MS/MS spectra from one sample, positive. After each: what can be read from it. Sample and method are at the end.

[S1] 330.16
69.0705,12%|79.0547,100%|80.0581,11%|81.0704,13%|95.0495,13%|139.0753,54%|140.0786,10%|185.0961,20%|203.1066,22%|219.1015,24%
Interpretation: Low-mass fragments fit 95.0495 C6H7O+, 81.0704 C6H9+, 79.0547 C6H7+. No confident formula. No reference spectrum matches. Observed at 4.1 min.

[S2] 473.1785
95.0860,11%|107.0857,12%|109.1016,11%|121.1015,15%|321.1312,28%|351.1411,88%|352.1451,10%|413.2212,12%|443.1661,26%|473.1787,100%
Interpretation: Low-mass fragments fit 109.1016 C8H13+, 107.0857 C8H11+, 95.0860 C7H11+. No confident formula. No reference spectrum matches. Observed at 4.1 min.

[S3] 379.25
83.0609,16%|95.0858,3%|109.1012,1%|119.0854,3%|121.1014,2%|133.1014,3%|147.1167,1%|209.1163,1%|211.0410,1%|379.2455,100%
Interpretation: Low-mass fragments fit 119.0854 C9H11+, 109.1012 C8H13+, 95.0858 C7H11+, 83.0609 C4H7N2+. No confident formula. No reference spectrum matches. Observed at 4.1 min.

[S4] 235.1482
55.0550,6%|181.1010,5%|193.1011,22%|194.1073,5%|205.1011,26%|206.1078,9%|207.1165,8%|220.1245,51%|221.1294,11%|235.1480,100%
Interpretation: No confident formula. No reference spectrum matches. Observed at 4.2 min.

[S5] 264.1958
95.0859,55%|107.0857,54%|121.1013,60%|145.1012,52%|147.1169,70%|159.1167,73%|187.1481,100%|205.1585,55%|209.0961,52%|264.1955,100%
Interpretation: Low-mass fragments fit 159.1167 C12H15+, 145.1012 C11H13+, 107.0857 C8H11+, 95.0859 C7H11+. No confident formula. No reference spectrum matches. Observed at 4.2 min.

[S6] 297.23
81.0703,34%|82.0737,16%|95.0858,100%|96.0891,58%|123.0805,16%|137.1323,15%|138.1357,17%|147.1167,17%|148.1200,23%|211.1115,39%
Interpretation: Low-mass fragments fit 137.1323 C10H17+, 95.0858 C7H11+, 81.0703 C6H9+. No confident formula. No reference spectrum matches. Observed at 4.2 min.

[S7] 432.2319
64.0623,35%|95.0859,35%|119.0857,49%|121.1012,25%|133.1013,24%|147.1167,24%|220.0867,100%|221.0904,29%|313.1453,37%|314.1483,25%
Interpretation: Low-mass fragments fit 119.0857 C9H11+, 95.0859 C7H11+. No confident formula. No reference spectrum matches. Observed at 4.3 min.

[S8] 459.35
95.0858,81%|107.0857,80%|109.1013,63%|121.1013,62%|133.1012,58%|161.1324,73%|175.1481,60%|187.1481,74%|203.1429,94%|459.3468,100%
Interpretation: Low-mass fragments fit 161.1324 C12H17+, 109.1013 C8H13+, 107.0857 C8H11+, 95.0858 C7H11+. No confident formula. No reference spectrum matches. Observed at 4.3 min.

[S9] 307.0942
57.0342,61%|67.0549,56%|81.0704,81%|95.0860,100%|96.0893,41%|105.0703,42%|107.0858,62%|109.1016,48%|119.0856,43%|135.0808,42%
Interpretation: Low-mass fragments fit 135.0808 C9H11O+, 119.0856 C9H11+, 109.1016 C8H13+, 107.0858 C8H11+, 105.0703 C8H9+, 95.0860 C7H11+, 81.0704 C6H9+. No confident formula. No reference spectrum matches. Observed at 4.3 min.

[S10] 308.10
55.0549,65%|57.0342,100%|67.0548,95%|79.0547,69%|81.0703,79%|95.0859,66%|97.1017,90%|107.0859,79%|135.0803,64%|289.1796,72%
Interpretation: Low-mass fragments fit 135.0803 C9H11O+, 107.0859 C8H11+, 97.1017 C7H13+, 95.0859 C7H11+, 81.0703 C6H9+, 79.0547 C6H7+, 67.0548 C5H7+. No confident formula. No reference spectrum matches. Observed at 4.3 min.

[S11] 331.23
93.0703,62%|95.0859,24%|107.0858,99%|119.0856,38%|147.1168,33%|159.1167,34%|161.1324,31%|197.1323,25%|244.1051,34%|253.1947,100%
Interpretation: Low-mass fragments fit 119.0856 C9H11+, 107.0858 C8H11+, 95.0859 C7H11+, 93.0703 C7H9+. No confident formula. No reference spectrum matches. Observed at 4.4 min.

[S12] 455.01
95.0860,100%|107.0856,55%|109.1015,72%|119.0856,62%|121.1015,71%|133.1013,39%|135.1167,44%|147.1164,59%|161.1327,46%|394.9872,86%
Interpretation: Low-mass fragments fit 161.1327 C12H17+, 119.0856 C9H11+, 109.1015 C8H13+, 107.0856 C8H11+, 95.0860 C7H11+. No confident formula. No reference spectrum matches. Observed at 4.5 min.

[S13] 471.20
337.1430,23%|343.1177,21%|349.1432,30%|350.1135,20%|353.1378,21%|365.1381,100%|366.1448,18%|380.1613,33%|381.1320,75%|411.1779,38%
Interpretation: No confident formula. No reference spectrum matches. Observed at 4.5 min.

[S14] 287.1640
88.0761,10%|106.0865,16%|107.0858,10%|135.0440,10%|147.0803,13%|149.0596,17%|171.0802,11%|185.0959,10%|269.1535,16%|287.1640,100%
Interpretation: Low-mass fragments fit 171.0802 C12H11O+, 147.0803 C10H11O+, 107.0858 C8H11+, 106.0865 C4H12NO2+, 88.0761 C4H10NO+. No confident formula. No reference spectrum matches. Observed at 4.5 min.

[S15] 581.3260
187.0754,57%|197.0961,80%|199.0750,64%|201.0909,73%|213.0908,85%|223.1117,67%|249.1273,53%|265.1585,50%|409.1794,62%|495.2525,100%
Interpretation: No confident formula. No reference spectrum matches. Observed at 4.6 min.

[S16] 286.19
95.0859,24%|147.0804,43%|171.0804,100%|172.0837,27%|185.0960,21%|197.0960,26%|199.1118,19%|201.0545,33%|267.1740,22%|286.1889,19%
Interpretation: Low-mass fragments fit 95.0859 C7H11+. No confident formula. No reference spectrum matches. Observed at 4.6 min.

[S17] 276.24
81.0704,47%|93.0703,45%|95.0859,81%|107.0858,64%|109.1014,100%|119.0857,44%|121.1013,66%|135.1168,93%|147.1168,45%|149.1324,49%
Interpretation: The ion is C19H31O+. The selected precursor is its M+1 isotope peak. Observed at 4.6 min.

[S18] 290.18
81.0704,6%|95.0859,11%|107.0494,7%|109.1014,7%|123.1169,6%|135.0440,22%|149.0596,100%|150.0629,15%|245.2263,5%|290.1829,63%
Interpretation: Low-mass fragments fit 109.1014 C8H13+, 95.0859 C7H11+, 81.0704 C6H9+. No confident formula. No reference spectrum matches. Observed at 4.6 min.

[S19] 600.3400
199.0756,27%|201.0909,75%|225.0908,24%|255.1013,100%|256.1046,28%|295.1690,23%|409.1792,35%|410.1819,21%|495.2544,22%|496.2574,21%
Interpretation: No confident formula. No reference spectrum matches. Observed at 4.7 min.

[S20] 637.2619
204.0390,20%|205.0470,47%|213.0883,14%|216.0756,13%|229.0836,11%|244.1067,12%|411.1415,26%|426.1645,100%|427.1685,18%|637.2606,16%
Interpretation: No confident formula. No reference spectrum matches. Observed at 4.7 min.

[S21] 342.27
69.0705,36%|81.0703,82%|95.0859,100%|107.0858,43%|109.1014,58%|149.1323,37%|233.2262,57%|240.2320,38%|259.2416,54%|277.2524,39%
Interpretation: Low-mass fragments fit 109.1014 C8H13+, 107.0858 C8H11+, 95.0859 C7H11+, 81.0703 C6H9+. No confident formula. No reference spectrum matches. Observed at 4.8 min.

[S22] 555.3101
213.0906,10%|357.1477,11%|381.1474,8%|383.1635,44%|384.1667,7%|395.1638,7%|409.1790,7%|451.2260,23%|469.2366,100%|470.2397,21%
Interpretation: No confident formula. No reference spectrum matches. Observed at 4.8 min.

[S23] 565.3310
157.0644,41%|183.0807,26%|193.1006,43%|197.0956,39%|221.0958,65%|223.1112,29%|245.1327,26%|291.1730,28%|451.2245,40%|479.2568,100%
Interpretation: No confident formula. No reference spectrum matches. Observed at 4.9 min.

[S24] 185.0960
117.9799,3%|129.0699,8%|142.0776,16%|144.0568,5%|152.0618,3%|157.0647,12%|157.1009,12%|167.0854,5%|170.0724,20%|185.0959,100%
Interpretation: Low-mass fragments fit 157.1009 C12H13+, 129.0699 C10H9+. No confident formula. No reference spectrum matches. Observed at 4.9 min.

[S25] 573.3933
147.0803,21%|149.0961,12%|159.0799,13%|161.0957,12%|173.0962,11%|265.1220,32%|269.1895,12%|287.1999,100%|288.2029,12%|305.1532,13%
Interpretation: The ion at 287.1999 would be the monomer if this is a proton-bound dimer. Low-mass fragments fit 149.0961 C10H13O+, 147.0803 C10H11O+. No confident formula. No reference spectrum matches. Observed at 5.0 min.

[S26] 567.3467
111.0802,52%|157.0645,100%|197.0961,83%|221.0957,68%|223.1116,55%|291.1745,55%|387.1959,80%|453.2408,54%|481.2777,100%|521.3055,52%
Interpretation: Low-mass fragments fit 157.0645 C11H9O+, 111.0802 C7H11O+. No confident formula. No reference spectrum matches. Observed at 5.0 min.

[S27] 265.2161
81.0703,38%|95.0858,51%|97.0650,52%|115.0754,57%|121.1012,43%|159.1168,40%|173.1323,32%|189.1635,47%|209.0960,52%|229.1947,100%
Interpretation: Low-mass fragments fit 115.0754 C6H11O2+, 97.0650 C6H9O+, 95.0858 C7H11+, 81.0703 C6H9+. No confident formula. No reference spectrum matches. Observed at 5.0 min.

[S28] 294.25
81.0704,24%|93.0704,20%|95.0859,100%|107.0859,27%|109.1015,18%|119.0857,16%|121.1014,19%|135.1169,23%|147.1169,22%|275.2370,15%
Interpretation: Low-mass fragments fit 93.0704 C7H9+, 81.0704 C6H9+. No confident formula. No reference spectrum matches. Observed at 5.0 min.

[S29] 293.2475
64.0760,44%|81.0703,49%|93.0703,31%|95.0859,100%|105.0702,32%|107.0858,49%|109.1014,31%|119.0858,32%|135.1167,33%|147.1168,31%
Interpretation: Low-mass fragments fit 119.0858 C9H11+, 109.1014 C8H13+, 107.0858 C8H11+, 105.0702 C8H9+, 95.0859 C7H11+, 93.0703 C7H9+, 81.0703 C6H9+. No confident formula. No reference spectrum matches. Observed at 5.1 min.

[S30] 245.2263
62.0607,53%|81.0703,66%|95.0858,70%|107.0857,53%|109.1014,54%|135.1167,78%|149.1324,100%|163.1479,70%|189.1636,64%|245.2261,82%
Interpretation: Low-mass fragments fit 163.1479 C12H19+, 149.1324 C11H17+, 109.1014 C8H13+, 107.0857 C8H11+, 95.0858 C7H11+, 81.0703 C6H9+. No confident formula. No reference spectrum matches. Observed at 5.1 min.

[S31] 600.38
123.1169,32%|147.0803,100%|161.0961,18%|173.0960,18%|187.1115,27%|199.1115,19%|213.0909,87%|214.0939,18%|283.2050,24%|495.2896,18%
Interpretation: Low-mass fragments fit 147.0803 C10H11O+. No confident formula. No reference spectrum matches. Observed at 5.1 min.

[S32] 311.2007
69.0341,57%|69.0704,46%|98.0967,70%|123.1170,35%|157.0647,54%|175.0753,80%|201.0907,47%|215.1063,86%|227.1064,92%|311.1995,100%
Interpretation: Low-mass fragments fit 98.0967 C6H12N+, 69.0704 C5H9+, 69.0341 C4H5O+. No confident formula. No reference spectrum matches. Observed at 5.1 min.

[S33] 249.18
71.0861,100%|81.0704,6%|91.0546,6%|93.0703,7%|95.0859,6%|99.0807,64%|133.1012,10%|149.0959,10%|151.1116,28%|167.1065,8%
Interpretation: Low-mass fragments fit 99.0807 C6H11O+, 71.0861 C5H11+. No confident formula. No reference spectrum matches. Observed at 5.2 min.

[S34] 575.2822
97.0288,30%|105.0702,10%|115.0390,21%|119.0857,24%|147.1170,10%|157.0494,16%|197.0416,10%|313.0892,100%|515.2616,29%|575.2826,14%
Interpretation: Low-mass fragments fit 119.0857 C9H11+, 115.0390 C5H7O3+, 105.0702 C8H9+, 97.0288 C5H5O2+. No confident formula. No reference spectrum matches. Observed at 5.2 min.

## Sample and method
Source: Euphorbiaceae
Instrument: Q-Exactive Plus
Preparation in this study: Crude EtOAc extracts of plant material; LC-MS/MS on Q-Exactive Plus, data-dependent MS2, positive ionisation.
Setting: New Caledonia
Material: plant crude extract
Method: Q-Exactive Plus, ddMS2, positive mode
Extract: ethyl acetate
Title: New Caledonian Euphorbiaceae part2
MassIVE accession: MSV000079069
